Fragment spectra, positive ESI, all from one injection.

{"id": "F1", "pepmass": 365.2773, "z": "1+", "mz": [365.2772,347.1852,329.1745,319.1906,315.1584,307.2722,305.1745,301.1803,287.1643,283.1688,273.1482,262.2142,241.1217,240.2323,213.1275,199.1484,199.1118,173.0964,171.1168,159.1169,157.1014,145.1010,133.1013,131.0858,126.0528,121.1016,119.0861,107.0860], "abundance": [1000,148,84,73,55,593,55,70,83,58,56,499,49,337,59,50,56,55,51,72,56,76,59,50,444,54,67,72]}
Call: Tentatively Lauramidopropyl betaine, CCCCCCCCCCCC(=O)NCCC[N+](C)(C)CC(=O)[O-] or a related isomer (C19H38N2O3, [M+Na]+). A better scan would help confirm this. Estimated probability 0.58. Retention 8.6 min.
Ranked candidates for C19H38N2O3 [M+Na]+: Lauramidopropyl betaine, CCCCCCCCCCCC(=O)NCCC[N+](C)(C)CC(=O)[O-]: 58% | none of these: 42%
Peak formulas, by exact mass: 365.2772 C19H38N2NaO3+ precursor | 307.2722 C17H36N2NaO+ (loss of C2H2O2) | 262.2142 C15H29NNaO+ (loss of C4H9NO2) | 240.2323 C15H30NO+ (loss of C4H8NNaO2) | 199.1484 C15H19+ (loss of C4H19N2NaO3) | 171.1168 C13H15+ (loss of C6H23N2NaO3) | 159.1169 C12H15+ | 133.1013 C10H13+ | 131.0858 C10H11+ | 126.0528 C4H9NNaO2+ | 121.1016 C9H13+ | 119.0861 C9H11+ | 107.0860 C8H11+

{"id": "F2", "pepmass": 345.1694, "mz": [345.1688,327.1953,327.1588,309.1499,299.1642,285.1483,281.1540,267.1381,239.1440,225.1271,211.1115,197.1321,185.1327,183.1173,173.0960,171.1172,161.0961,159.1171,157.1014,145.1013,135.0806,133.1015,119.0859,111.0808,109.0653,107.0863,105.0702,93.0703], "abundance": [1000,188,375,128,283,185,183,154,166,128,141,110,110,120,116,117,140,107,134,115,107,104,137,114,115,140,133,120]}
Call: Composition C20H25O5+; not identified further. Estimated probability 1.00. Retention 8.3 min.
Peak formulas, by exact mass: 345.1688 C20H25O5+ precursor | 309.1499 C20H21O3+ (loss of 2 H2O) | 299.1642 C19H23O3+ (loss of CH2O2) | 281.1540 C19H21O2+ (loss of CH2O2 + H2O) | 267.1381 C18H19O2+ (loss of C2H6O3) | 239.1440 C17H19O+ (loss of C3H6O4) | 211.1115 C15H15O+ (loss of C5H10O4) | 185.1327 C14H17+ (loss of C6H8O5) | 183.1173 C14H15+ (loss of C6H10O5) | 171.1172 C13H15+ (loss of C7H10O5) | 161.0961 C11H13O+ (loss of C9H12O4) | 159.1171 C12H15+ (loss of C8H10O5) | 135.0806 C9H11O+ | 133.1015 C10H13+ | 119.0859 C9H11+ | 111.0808 C7H11O+ | 109.0653 C7H9O+ | 107.0863 C8H11+ | 105.0702 C8H9+ | 93.0703 C7H9+

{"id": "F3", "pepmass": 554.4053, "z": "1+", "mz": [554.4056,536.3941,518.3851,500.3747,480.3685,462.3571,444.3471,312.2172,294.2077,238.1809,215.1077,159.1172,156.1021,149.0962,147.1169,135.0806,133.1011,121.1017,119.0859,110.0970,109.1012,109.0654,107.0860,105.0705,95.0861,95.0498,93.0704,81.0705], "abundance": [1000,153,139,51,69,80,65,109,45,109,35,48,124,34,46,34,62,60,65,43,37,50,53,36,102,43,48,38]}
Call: Composition C31H56NO7+; not identified further. Estimated probability 0.91. Retention 8.4 min.
Peak formulas, by exact mass: 554.4056 C31H56NO7+ precursor | 518.3851 C31H52NO5+ (loss of 2 H2O) | 500.3747 C31H50NO4+ (loss of 3 H2O) | 480.3685 C28H50NO5+ (loss of C3H6O2) | 444.3471 C28H46NO3+ (loss of C3H10O4) | 312.2172 C17H30NO4+ | 294.2077 C17H28NO3+ | 238.1809 C14H24NO2+ | 215.1077 C14H15O2+ | 159.1172 C12H15+ | 156.1021 C8H14NO2+ | 149.0962 C10H13O+ | 147.1169 C11H15+ | 135.0806 C9H11O+ | 133.1011 C10H13+ | 121.1017 C9H13+ | 119.0859 C9H11+ | 110.0970 C7H12N+ | 109.1012 C8H13+ | 109.0654 C7H9O+ | 107.0860 C8H11+ | 105.0705 C8H9+ | 95.0861 C7H11+ | 95.0498 C6H7O+ | 93.0704 C7H9+ | 81.0705 C6H9+

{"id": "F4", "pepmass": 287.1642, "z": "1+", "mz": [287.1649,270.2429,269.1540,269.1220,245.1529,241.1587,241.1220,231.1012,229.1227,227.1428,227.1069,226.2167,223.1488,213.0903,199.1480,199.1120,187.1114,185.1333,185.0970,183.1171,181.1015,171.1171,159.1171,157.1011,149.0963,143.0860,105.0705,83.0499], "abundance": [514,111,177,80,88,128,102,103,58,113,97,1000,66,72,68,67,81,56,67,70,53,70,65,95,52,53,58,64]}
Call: Composition C18H23O3+; not identified further. Retention 8.3 min.

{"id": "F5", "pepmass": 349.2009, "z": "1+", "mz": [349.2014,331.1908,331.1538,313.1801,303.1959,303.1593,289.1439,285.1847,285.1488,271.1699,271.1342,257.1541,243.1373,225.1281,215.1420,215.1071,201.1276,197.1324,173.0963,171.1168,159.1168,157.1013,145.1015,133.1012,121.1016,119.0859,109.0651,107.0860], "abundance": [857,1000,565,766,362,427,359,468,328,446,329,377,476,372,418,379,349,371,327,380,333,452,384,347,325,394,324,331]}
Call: Ion C20H29O5+, likely [M+H]+ of C20H28O5; structure open. Estimated probability 0.71. Retention 8.4 min.
Ranked candidates for C20H28O5 [M+H]+: Tricholomalide A, C=C1COC2C3C(=O)CC(C(C)C)C3(C)CC3OC(=O)CC3(C)C12O: 6% | CC(C)C12C=C3C(O)CC4C5(C)CCC(OC5=O)C4(C)C3(CC1)OO2: 6% | Tricholomalide B, C=C(CO)C1(O)C=C2C(=O)CC(C(C)C)C2(C)CC2OC(=O)CC21C: 3% | none of these: 85%
Peak formulas, by exact mass: 349.2014 C20H29O5+ precursor | 331.1908 C20H27O4+ (loss of H2O) | 313.1801 C20H25O3+ (loss of 2 H2O) | 303.1959 C19H27O3+ (loss of CH2O2) | 303.1593 C18H23O4+ (loss of C2H6O) | 289.1439 C17H21O4+ (loss of C3H8O) | 285.1488 C18H21O3+ (loss of C2H8O2) | 271.1699 C18H23O2+ (loss of C2H6O3) | 271.1342 C17H19O3+ (loss of C3H10O2) | 257.1541 C17H21O2+ (loss of C3H8O3) | 215.1071 C14H15O2+ (loss of C6H14O3) | 201.1276 C14H17O+ (loss of C6H12O4) | 197.1324 C15H17+ (loss of C5H12O5) | 171.1168 C13H15+ (loss of C7H14O5) | 159.1168 C12H15+ (loss of C8H14O5) | 133.1012 C10H13+ | 121.1016 C9H13+ | 119.0859 C9H11+ | 109.0651 C7H9O+ | 107.0860 C8H11+

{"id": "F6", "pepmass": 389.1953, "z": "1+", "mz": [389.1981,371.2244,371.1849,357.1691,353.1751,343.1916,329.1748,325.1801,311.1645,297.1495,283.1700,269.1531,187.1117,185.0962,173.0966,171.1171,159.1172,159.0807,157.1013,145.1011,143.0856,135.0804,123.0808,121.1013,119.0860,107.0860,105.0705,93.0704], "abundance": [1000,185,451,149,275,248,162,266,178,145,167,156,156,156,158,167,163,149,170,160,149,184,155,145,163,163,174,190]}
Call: Ion C22H29O6+, likely [M+H]+ of C22H28O6; structure open. Estimated probability 0.84. Retention 8.6 min.
Ranked candidates for C22H28O6 [M+H]+: Quassin, COC1=CC(C)C2CC3OC(=O)CC4C(C)=C(OC)C(=O)C(C2(C)C1=O)C34C: 44% | COC1=CC(C)C2CC3OC(=O)C=C4C(C)C5OCOC5C(C43C)C2(C)C1=O: 6% | none of these: 50%
Peak formulas, by exact mass: 389.1981 C22H29O6+ precursor | 353.1751 C22H25O4+ (loss of 2 H2O) | 343.1916 C21H27O4+ (loss of CH2O2) | 329.1748 C20H25O4+ (loss of C2H4O2) | 325.1801 C21H25O3+ (loss of CH2O2 + H2O) | 311.1645 C20H23O3+ (loss of C2H6O3) | 297.1495 C19H21O3+ (loss of C3H8O3) | 283.1700 C19H23O2+ (loss of C3H6O4) | 187.1117 C13H15O+ | 185.0962 C13H13O+ | 171.1171 C13H15+ | 159.1172 C12H15+ | 159.0807 C11H11O+ | 143.0856 C11H11+ | 135.0804 C9H11O+ | 123.0808 C8H11O+ | 121.1013 C9H13+ | 119.0860 C9H11+ | 107.0860 C8H11+ | 105.0705 C8H9+ | 93.0704 C7H9+

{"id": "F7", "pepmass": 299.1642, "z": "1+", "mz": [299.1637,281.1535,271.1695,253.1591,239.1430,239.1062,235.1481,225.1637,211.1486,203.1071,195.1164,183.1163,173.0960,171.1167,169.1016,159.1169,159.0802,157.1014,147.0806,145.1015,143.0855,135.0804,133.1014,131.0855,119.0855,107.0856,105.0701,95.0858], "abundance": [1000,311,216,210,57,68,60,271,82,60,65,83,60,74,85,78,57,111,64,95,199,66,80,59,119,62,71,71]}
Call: Composition C19H23O3+; not identified further. Estimated probability 1.00. Retention 8.3 min.
Peak formulas, by exact mass: 299.1637 C19H23O3+ precursor | 271.1695 C18H23O2+ (loss of CO) | 253.1591 C18H21O+ (loss of CH2O2) | 239.1430 C17H19O+ (loss of C2H4O2) | 235.1481 C18H19+ (loss of CH2O2 + H2O) | 225.1637 C17H21+ (loss of C2H2O3) | 211.1486 C16H19+ (loss of C3H4O3) | 203.1071 C13H15O2+ (loss of C6H8O) | 171.1167 C13H15+ (loss of C6H8O3) | 169.1016 C13H13+ (loss of C6H10O3) | 159.1169 C12H15+ (loss of C7H8O3) | 159.0802 C11H11O+ (loss of C8H12O2) | 147.0806 C10H11O+ (loss of C9H12O2) | 143.0855 C11H11+ (loss of C8H12O3) | 135.0804 C9H11O+ (loss of C10H12O2) | 133.1014 C10H13+ (loss of C9H10O3) | 131.0855 C10H11+ (loss of C9H12O3) | 119.0855 C9H11+ (loss of C10H12O3) | 107.0856 C8H11+ (loss of C11H12O3) | 105.0701 C8H9+ (loss of C11H14O3) | 95.0858 C7H11+

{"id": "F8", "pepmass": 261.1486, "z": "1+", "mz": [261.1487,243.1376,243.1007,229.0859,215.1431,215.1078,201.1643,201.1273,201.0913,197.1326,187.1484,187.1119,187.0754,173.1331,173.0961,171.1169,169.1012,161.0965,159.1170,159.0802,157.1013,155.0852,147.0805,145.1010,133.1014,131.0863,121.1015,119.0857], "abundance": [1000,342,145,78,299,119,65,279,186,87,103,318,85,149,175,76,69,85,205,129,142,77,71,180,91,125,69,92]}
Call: Composition C16H21O3+; not identified further. Estimated probability 1.00. Retention 8.6 min.
Peak formulas, by exact mass: 261.1487 C16H21O3+ precursor | 215.1431 C15H19O+ (loss of CH2O2) | 215.1078 C14H15O2+ (loss of C2H6O) | 201.1273 C14H17O+ (loss of C2H4O2) | 201.0913 C13H13O2+ (loss of C3H8O) | 197.1326 C15H17+ (loss of CH2O2 + H2O) | 187.1484 C14H19+ (loss of C2H2O3) | 187.1119 C13H15O+ (loss of C3H6O2) | 187.0754 C12H11O2+ (loss of C4H10O) | 173.1331 C13H17+ (loss of C3H4O3) | 171.1169 C13H15+ (loss of C3H6O3) | 169.1012 C13H13+ (loss of C3H8O3) | 161.0965 C11H13O+ (loss of C5H8O2) | 159.1170 C12H15+ (loss of C4H6O3) | 159.0802 C11H11O+ (loss of C5H10O2) | 155.0852 C12H11+ (loss of C4H10O3) | 147.0805 C10H11O+ (loss of C6H10O2) | 133.1014 C10H13+ (loss of C6H8O3) | 131.0863 C10H11+ (loss of C6H10O3) | 121.1015 C9H13+ (loss of C7H8O3) | 119.0857 C9H11+ (loss of C7H10O3)

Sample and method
Source given for the study: environmental samples
Instrument: Q Exactive
Preparation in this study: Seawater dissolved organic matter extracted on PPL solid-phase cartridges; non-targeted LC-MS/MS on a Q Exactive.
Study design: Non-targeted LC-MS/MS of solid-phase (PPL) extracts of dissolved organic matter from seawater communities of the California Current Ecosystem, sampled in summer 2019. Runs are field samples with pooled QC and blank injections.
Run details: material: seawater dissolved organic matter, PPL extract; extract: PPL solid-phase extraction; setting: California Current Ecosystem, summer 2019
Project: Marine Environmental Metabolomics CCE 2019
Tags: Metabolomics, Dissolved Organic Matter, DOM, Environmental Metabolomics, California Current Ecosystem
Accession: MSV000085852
